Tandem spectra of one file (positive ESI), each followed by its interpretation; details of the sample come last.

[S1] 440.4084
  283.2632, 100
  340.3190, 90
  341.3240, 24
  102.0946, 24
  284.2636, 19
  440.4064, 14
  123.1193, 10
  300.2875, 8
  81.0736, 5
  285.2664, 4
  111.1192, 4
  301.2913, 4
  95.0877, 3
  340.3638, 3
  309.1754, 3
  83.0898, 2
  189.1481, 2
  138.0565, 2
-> Ion formula probably C27H54NO3+. A better scan would help confirm this. It comes off at 8.0 min.
Fragment ions: 283.2632 = C18H35O2+ loss of C9H19NO | 300.2875 = C18H38NO2+ loss of C9H16O | 340.3190 = C21H42NO2+ loss of C6H12O | 440.4064 = C27H54NO3+ precursor

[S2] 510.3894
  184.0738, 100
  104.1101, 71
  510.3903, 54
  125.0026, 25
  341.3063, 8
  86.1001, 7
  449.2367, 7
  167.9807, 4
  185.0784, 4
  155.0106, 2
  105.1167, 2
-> Ion C26H57NO6P+, likely [M+H]+ of C26H56NO6P; structure open. A better scan would help confirm this. It comes off at 7.5 min.

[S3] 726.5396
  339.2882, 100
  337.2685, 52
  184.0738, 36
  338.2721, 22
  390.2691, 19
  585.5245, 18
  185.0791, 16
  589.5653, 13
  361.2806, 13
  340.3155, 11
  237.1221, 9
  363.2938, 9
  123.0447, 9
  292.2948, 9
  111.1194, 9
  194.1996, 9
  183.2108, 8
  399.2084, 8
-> Ion formula probably C41H77NO7P+. It comes off at 7.6 min.
Fragment ions: 123.0447 = C7H7O2+ | 183.2108 = C13H27+ | 339.2882 = C21H39O3+ | 585.5245 = C39H69O3+ loss of C2H8NO4P

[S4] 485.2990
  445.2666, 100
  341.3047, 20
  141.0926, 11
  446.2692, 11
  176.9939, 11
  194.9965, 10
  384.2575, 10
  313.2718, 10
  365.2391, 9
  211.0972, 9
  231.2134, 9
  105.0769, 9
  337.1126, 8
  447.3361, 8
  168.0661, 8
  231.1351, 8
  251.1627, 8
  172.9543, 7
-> Ion formula probably C28H41N2O5+. It comes off at 7.6 min.
Fragment ions: 168.0661 = C8H10NO3+ | 211.0972 = C11H15O4+ | 231.1351 = C10H19N2O4+ | 251.1627 = C15H23O3+ | 341.3047 = C24H39N+• | 445.2666 = C25H37N2O5+ loss of C3H4

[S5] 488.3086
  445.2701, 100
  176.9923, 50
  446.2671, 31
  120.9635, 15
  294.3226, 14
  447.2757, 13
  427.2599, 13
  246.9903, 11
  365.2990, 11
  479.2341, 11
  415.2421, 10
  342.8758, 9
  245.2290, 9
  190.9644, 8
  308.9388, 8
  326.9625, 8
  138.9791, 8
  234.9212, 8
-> Probably LPE O-18:1, C23H48NO6P, as [M+Na]+. It comes off at 7.5 min.
Fragment ions: 138.9791 = C2H4O5P+ | 176.9923 = C3H7NaO5P+ | 365.2990 = C21H42NaO3+ loss of C2H6NO3P | 427.2599 = C21H41NaO5P+ loss of C2H7NO | 445.2701 = C21H43NaO6P+ loss of C2H5N

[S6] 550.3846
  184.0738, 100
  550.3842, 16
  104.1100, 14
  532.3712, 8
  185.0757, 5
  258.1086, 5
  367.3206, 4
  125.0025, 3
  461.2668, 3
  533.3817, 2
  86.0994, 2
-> A weak lead: LPC 20:1, C28H56NO7P, [M+H]+. It comes off at 7.5 min.
Fragment ions: 258.1086 = C8H21NO6P+ | 367.3206 = C23H43O3+ loss of C5H14NO4P | 532.3712 = C28H55NO6P+ loss of H2O | 550.3842 = C28H57NO7P+ precursor

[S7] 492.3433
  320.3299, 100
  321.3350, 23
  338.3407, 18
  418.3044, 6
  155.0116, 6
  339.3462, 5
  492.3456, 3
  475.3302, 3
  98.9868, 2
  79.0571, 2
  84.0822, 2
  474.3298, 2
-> Probably LPE O-20:2, C25H50NO6P, as [M+H]+. It comes off at 7.7 min.
Fragment ions: 320.3299 = C22H42N+ loss of C3H9O6P | 338.3407 = C22H44NO+ loss of C3H7O5P | 418.3044 = C22H45NO4P+ loss of C3H6O2 | 492.3456 = C25H51NO6P+ precursor

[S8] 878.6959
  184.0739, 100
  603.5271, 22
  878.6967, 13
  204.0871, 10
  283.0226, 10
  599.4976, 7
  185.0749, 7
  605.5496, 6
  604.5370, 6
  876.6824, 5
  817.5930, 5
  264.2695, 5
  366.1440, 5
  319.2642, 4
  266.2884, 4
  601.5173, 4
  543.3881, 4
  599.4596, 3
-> Ion C52H97NO7P+, likely [M+H]+ of C52H96NO7P; structure open. It comes off at 8.0 min.
Fragment ions: 264.2695 = C18H34N+ | 319.2642 = C21H35O2+ | 366.1440 = C18H25NO5P+ | 604.5370 = C35H75NO4P+ | 605.5496 = C39H73O4+ | 878.6967 = C52H97NO7P+ precursor

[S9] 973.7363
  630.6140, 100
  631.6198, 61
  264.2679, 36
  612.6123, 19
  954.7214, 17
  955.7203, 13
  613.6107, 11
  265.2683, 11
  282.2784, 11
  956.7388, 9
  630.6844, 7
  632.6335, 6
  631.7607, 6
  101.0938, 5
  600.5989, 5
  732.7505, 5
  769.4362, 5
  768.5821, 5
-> Probably Hex2Cer 42:2;O2, C54H101NO13, as [M+H]+. What was isolated is the M+1 isotope of that ion. It comes off at 7.9 min.

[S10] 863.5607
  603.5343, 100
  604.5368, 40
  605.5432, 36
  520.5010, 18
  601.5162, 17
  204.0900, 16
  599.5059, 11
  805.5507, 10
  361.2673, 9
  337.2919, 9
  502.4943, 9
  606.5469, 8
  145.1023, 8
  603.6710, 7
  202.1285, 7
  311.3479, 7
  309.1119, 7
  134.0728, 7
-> Probably PI 36:2, C45H83O13P, as [M+H]+. It comes off at 7.8 min.
Fragment ions: 309.1119 = C19H17O4+ | 520.5010 = C38H64+• | 599.5059 = C39H67O4+ | 601.5162 = C39H69O4+ | 603.5343 = C39H71O4+ | 805.5507 = C43H82O11P+ loss of C2H2O2

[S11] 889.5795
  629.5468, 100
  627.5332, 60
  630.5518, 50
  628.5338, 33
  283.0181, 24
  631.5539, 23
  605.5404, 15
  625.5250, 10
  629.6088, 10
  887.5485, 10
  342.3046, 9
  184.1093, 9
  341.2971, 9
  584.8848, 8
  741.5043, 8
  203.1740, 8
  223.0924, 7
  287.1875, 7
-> Probably PI 38:3, C47H85O13P, as [M+H]+. It comes off at 7.8 min.
Fragment ions: 627.5332 = C41H71O4+ | 629.5468 = C41H73O4+ | 741.5043 = C41H74O9P+ loss of C6H12O4

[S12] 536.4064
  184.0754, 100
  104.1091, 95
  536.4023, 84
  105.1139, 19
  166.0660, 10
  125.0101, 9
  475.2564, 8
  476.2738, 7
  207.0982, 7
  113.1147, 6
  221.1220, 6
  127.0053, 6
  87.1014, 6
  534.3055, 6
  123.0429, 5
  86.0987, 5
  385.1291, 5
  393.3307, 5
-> The ion is C28H59NO6P+. It comes off at 7.7 min.

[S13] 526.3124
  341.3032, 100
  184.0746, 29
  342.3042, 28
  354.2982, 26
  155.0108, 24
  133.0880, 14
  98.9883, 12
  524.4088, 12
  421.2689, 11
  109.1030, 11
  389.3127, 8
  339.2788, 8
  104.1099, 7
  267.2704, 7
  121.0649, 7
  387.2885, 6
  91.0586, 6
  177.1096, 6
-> Probably LPS 18:0, C24H48NO9P, as [M+H]+. It comes off at 8.0 min.
Fragment ions: 121.0649 = C8H9O+ | 133.0880 = C9H11N+• | 155.0108 = C3H8O5P+ | 184.0746 = C12H10NO+ | 341.3032 = C21H41O3+ loss of C3H8NO6P | 354.2982 = C21H40NO3+ loss of C3H9O6P | 421.2689 = C21H42O6P+ loss of C3H7NO3

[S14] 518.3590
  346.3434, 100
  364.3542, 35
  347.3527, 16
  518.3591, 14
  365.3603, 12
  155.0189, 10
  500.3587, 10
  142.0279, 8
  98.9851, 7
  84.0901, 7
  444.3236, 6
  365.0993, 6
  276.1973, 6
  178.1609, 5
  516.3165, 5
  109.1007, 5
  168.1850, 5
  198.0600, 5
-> A weak lead: LPE O-22:3, C27H52NO6P, [M+H]+. A better scan would help confirm this. It comes off at 7.8 min.
Fragment ions: 98.9851 = H4O4P+ | 109.1007 = C8H13+ | 346.3434 = C24H44N+ loss of C3H9O6P | 364.3542 = C24H46NO+ loss of C3H7O5P | 444.3236 = C24H47NO4P+ loss of C3H6O2 | 518.3591 = C27H53NO6P+ precursor

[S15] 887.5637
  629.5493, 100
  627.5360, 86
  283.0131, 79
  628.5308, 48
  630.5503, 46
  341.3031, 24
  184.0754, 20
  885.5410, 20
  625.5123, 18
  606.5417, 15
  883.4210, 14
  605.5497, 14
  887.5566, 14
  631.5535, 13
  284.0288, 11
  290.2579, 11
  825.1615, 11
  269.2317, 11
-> Ion C47H84O13P+, likely [M+H]+ of C47H83O13P; structure open. It comes off at 7.8 min.
Fragment ions: 283.0131 = C15H8O4P+ | 290.2579 = C20H34O+• | 341.3031 = C21H41O3+ | 605.5497 = C39H73O4+ | 627.5360 = C41H71O4+ | 629.5493 = C41H73O4+ | 887.5566 = C47H84O13P+ precursor

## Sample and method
Organism or sample type: Homo sapiens
Instrument: maXis
Sample: clinical group: cystic fibrosis; method: Bruker maXis Impact II, C18 reversed-phase LC-MS/MS; material: sputum; extract: ethyl acetate and methanol
Project: Longitudinal CF Sputum Samples
Keywords: Cystic Fibrosis
